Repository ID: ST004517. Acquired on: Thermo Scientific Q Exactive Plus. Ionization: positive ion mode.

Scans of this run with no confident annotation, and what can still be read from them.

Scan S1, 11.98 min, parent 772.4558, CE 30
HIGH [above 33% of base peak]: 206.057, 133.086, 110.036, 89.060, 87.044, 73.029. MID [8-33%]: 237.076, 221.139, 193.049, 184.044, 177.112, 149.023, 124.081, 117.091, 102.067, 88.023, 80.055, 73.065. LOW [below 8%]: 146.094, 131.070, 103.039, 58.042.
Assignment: Small ions: 133.086 C6H13O3+, 131.070 C6H11O3+, 117.091 C6H13O2+, 103.039 C4H7O3+, 89.060 C4H9O2+, 87.044 C4H7O2+, 73.065 C4H9O+, 73.029 C3H5O2+. Often a marker: 133.086 (polyethylene glycol unit), 89.060 (polyethylene glycol unit); isomers are possible. The spectrum may be mixed.

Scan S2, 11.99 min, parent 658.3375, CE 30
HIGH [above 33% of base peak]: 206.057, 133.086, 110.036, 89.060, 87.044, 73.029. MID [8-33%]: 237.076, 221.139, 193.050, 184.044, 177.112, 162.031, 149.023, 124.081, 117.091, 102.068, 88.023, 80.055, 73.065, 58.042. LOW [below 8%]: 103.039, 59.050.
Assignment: Small ions: 133.086 C6H13O3+, 117.091 C6H13O2+, 103.039 C4H7O3+, 89.060 C4H9O2+, 87.044 C4H7O2+, 73.065 C4H9O+, 73.029 C3H5O2+, 59.050 C3H7O+. Often a marker: 133.086 (polyethylene glycol unit), 89.060 (polyethylene glycol unit); isomers are possible. Tentative formulas, best first: C39H48NO8+, score 0.28.

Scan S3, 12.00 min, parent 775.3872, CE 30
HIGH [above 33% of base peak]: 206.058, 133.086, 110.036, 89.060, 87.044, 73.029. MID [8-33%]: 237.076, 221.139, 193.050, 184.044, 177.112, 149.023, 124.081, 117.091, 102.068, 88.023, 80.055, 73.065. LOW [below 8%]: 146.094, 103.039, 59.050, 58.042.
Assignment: Small ions: 133.086 C6H13O3+, 117.091 C6H13O2+, 103.039 C4H7O3+, 89.060 C4H9O2+, 87.044 C4H7O2+, 73.065 C4H9O+, 73.029 C3H5O2+, 59.050 C3H7O+. Often a marker: 133.086 (polyethylene glycol unit), 89.060 (polyethylene glycol unit); isomers are possible.

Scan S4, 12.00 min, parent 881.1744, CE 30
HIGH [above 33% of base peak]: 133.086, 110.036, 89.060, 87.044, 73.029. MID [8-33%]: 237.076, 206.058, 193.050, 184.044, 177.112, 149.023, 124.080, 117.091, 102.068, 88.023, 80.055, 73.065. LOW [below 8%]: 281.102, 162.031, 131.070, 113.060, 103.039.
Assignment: Small ions: 133.086 C6H13O3+, 131.070 C6H11O3+, 117.091 C6H13O2+, 113.060 C6H9O2+, 103.039 C4H7O3+, 89.060 C4H9O2+, 87.044 C4H7O2+, 73.065 C4H9O+, 73.029 C3H5O2+. Often a marker: 133.086 (polyethylene glycol unit), 89.060 (polyethylene glycol unit); isomers are possible.

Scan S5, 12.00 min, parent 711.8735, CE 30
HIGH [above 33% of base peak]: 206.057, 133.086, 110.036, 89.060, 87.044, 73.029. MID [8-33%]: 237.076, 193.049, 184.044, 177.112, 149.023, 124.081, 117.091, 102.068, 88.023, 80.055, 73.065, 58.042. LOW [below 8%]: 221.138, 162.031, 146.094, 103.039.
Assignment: Small ions: 133.086 C6H13O3+, 117.091 C6H13O2+, 103.039 C4H7O3+, 89.060 C4H9O2+, 87.044 C4H7O2+, 73.065 C4H9O+, 73.029 C3H5O2+. Often a marker: 133.086 (polyethylene glycol unit), 89.060 (polyethylene glycol unit); isomers are possible. The spectrum may be mixed.

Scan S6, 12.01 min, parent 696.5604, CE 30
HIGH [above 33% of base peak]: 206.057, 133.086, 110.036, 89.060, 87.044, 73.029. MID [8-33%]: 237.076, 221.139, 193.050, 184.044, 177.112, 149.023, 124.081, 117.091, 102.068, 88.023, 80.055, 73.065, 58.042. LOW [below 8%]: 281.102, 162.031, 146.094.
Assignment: Small ions: 133.086 C6H13O3+, 117.091 C6H13O2+, 89.060 C4H9O2+, 87.044 C4H7O2+, 73.065 C4H9O+, 73.029 C3H5O2+. Often a marker: 133.086 (polyethylene glycol unit), 89.060 (polyethylene glycol unit); isomers are possible. Tentative formulas, best first: C37H78NO10+, score 0.49.

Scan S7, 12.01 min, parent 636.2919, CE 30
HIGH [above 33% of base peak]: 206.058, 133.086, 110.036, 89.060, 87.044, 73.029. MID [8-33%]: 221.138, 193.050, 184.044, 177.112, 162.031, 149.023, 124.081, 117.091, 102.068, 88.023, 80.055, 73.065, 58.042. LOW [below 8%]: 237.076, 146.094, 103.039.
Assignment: Small ions: 133.086 C6H13O3+, 117.091 C6H13O2+, 103.039 C4H7O3+, 89.060 C4H9O2+, 87.044 C4H7O2+, 73.065 C4H9O+, 73.029 C3H5O2+. Often a marker: 133.086 (polyethylene glycol unit), 89.060 (polyethylene glycol unit); isomers are possible.

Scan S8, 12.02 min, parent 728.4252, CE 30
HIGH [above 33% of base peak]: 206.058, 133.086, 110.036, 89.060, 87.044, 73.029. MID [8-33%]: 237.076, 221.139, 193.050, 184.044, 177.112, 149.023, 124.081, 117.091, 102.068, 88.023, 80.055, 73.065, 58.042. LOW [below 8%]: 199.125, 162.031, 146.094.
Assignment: Small ions: 133.086 C6H13O3+, 117.091 C6H13O2+, 89.060 C4H9O2+, 87.044 C4H7O2+, 73.065 C4H9O+, 73.029 C3H5O2+. Often a marker: 133.086 (polyethylene glycol unit), 89.060 (polyethylene glycol unit); isomers are possible.

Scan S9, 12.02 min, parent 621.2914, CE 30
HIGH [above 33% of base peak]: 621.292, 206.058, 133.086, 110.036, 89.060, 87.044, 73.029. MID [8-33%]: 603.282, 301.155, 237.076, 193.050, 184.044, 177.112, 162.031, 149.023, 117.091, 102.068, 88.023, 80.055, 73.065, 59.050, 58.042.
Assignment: Small ions: 133.086 C6H13O3+, 117.091 C6H13O2+, 89.060 C4H9O2+, 87.044 C4H7O2+, 73.065 C4H9O+, 73.029 C3H5O2+, 59.050 C3H7O+. Often a marker: 133.086 (polyethylene glycol unit), 89.060 (polyethylene glycol unit); isomers are possible. Tentative formulas, best first: C33H41N4O8+, score 0.18. The spectrum may be mixed.

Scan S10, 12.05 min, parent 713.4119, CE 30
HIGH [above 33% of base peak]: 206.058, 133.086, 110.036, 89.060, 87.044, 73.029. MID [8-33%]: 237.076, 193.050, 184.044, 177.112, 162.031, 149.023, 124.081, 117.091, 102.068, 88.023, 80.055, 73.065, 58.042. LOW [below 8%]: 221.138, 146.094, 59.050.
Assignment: Small ions: 133.086 C6H13O3+, 117.091 C6H13O2+, 89.060 C4H9O2+, 87.044 C4H7O2+, 73.065 C4H9O+, 73.029 C3H5O2+, 59.050 C3H7O+. Often a marker: 133.086 (polyethylene glycol unit), 89.060 (polyethylene glycol unit); isomers are possible. Tentative formulas, best first: C37H61O13+, score 0.16. The spectrum may be mixed.

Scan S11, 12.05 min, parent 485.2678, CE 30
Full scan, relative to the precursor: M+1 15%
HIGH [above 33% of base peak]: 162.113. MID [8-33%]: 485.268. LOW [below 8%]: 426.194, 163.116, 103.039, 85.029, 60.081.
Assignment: Small ions: 162.113 C7H16NO3+, 103.039 C4H7O3+. Tentative formulas, best first: C24H41N2O6S+, score 0.40.

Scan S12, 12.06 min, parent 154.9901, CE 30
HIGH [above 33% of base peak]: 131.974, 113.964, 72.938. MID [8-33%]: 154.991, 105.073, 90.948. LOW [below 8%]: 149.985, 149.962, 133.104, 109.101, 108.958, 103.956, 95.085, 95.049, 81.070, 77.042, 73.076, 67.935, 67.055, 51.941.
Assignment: Likely inorganic or metal-containing ion.

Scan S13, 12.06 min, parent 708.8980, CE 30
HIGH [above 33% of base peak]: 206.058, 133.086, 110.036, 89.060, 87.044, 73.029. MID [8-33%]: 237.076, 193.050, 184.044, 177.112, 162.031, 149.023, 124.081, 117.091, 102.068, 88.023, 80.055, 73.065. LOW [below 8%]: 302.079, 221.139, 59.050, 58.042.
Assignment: Small ions: 133.086 C6H13O3+, 117.091 C6H13O2+, 89.060 C4H9O2+, 87.044 C4H7O2+, 73.065 C4H9O+, 73.029 C3H5O2+, 59.050 C3H7O+. Often a marker: 133.086 (polyethylene glycol unit), 89.060 (polyethylene glycol unit); isomers are possible. The spectrum may be mixed.

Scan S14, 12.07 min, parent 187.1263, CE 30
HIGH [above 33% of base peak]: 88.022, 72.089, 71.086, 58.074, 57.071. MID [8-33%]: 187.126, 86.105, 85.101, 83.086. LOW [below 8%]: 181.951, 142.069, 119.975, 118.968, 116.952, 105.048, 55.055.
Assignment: Tentatively 3-cyclohexyl-1,1-dimethylthiourea, CN(C)C(=S)NC1CCCCC1 (C9H18N2S, [M+H]+). A better scan would help confirm this. The spectrum may be mixed.
Candidates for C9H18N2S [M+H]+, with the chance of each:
3-cyclohexyl-1,1-dimethylthiourea, CN(C)C(=S)NC1CCCCC1 (69%)
not listed (31%)
Assigned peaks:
57.071 C4H9+
71.086 C5H11+
83.086 C6H11+
85.101 C6H13+
88.022 C3H6NS+ (loss of C6H13N)
187.126 C9H19N2S+ (precursor)

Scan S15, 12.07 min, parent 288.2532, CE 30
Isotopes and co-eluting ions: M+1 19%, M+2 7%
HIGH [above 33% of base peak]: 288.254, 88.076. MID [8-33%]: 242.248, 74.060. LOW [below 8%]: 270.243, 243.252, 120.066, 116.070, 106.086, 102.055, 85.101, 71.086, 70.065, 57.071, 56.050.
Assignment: C16H34NO3+; most likely C16H33NO3 as [M+H]+. No structure assigned. Likely class: Carboxylic acids and derivatives.
Candidates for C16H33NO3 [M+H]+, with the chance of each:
2-[dodecyl(2-hydroxyethyl)amino]acetic acid, CCCCCCCCCCCCN(CCO)CC(=O)O (25%)
not listed (75%)
Assigned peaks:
56.050 C3H6N+
57.071 C4H9+
71.086 C5H11+
74.060 C3H8NO+
85.101 C6H13+
88.076 C4H10NO+
102.055 C4H8NO2+
106.086 C4H12NO2+
120.066 C4H10NO3+
242.248 C15H32NO+ (loss of CH2O2)
270.243 C16H32NO2+ (loss of H2O)
288.254 C16H34NO3+ (precursor)

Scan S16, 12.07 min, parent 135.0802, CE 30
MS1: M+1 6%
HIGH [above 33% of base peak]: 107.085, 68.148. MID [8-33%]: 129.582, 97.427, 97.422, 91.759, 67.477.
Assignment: The ion is C9H11O+. A better scan would help confirm this. Some main peaks are unassigned, so the spectrum may be mixed.

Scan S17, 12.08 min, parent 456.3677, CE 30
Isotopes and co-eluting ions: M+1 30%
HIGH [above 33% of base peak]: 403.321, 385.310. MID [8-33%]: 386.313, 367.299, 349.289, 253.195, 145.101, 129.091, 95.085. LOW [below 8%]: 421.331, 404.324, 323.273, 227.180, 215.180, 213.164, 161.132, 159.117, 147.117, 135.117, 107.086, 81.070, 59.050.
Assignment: Tentatively CC(O)C(O)CCC(C)C1CCC2C3C(O)CC4CC(O)CCC4(C)C3CC(O)C12C or a related isomer (C26H46O5, [M+NH4]+). Likely class: Steroids and steroid derivatives.
Candidates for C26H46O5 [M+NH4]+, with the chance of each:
CC(O)C(O)CCC(C)C1CCC2C3C(O)CC4CC(O)CCC4(C)C3CC(O)C12C (22%)
CC(CCC(O)CCO)C1CCC2C3C(O)CC4CC(O)CCC4(C)C3CC(O)C12C (13%)
not listed (65%)
Assigned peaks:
59.050 C3H7O+
81.070 C6H9+
95.085 C7H11+
107.086 C8H11+
129.091 C7H13O2+
135.117 C10H15+
145.101 C11H13+
147.117 C11H15+
159.117 C12H15+
161.132 C12H17+
213.164 C16H21+
215.180 C16H23+
227.180 C17H23+
323.273 C24H35+
367.299 C26H39O+ (loss of H11NO4)
385.310 C26H41O2+ (loss of H9NO3)
403.321 C26H43O3+ (loss of 2 H2O + NH3)
421.331 C26H45O4+ (loss of H2O + NH3)

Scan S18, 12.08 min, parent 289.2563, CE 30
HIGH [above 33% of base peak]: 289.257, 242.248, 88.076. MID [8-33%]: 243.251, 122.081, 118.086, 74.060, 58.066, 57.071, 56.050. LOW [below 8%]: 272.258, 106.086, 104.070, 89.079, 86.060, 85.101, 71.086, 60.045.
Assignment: Tentatively CCCCCCCCCCCCCNC(CO)C(=O)O or a related isomer (C16H33NO3, [M+H]+). Likely class: Carboxylic acids and derivatives. The selected precursor is its M+1 isotope peak.

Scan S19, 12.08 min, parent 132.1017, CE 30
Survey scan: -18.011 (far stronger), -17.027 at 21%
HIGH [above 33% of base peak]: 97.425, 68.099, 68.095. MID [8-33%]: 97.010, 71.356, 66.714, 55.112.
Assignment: The ion is C6H14NO2+. Some main peaks are unassigned, so the spectrum may be mixed.

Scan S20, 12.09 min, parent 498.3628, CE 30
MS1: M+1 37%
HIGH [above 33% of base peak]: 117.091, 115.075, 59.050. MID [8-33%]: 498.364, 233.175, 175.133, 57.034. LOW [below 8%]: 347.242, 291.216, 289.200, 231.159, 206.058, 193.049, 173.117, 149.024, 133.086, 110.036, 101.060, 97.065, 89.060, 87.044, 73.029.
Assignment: C24H52NO9+; most likely C24H48O9 as [M+NH4]+. No structure assigned. Likely class: Organooxygen compounds.
Assigned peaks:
57.034 C3H5O+
59.050 C3H7O+
89.060 C4H9O2+
97.065 C6H9O+
101.060 C5H9O2+
115.075 C6H11O2+
117.091 C6H13O2+
173.117 C9H17O3+
175.133 C9H19O3+
233.175 C12H25O4+
498.364 C24H52NO9+ (precursor)

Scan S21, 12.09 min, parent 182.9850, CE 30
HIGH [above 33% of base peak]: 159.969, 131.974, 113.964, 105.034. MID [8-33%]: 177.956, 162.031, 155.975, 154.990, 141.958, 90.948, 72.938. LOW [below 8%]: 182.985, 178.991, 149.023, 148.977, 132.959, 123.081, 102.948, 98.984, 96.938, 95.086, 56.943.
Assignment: Likely inorganic or metal-containing ion.

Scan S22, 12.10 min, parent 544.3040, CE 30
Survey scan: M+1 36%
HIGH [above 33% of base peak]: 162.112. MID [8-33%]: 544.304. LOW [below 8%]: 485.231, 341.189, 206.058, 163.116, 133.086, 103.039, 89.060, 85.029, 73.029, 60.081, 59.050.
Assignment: Small ions: 162.112 C7H16NO3+, 103.039 C4H7O3+, 89.060 C4H9O2+, 85.029 C4H5O2+. Tentative formulas, best first: C34H42NO5+, score 0.13.
